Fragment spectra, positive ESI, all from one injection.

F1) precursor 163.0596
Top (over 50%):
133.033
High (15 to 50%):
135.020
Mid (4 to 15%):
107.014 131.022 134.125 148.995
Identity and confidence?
Ion formula probably C6H11O5+. A better scan would help confirm this. Much of the strong signal is not assigned to this ion. RT 10.6 min.

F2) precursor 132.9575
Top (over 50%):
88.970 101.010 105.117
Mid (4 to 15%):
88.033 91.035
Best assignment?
Likely inorganic or metal-containing ion. A better scan would help confirm this. RT 10.6 min.

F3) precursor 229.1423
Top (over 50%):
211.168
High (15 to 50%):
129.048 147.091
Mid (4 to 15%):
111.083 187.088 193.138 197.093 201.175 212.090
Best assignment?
Ion formula probably C12H21O4+. A better scan would help confirm this. Much of the strong signal is not assigned to this ion. RT 10.6 min.

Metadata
Organism or sample type: Homo sapiens
Acquired on: LTQ Orbitrap Velos (Thermo Scientific)
Preparation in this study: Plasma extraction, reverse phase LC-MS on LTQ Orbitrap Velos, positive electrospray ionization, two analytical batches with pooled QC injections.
This injection: material: maternal plasma
Study: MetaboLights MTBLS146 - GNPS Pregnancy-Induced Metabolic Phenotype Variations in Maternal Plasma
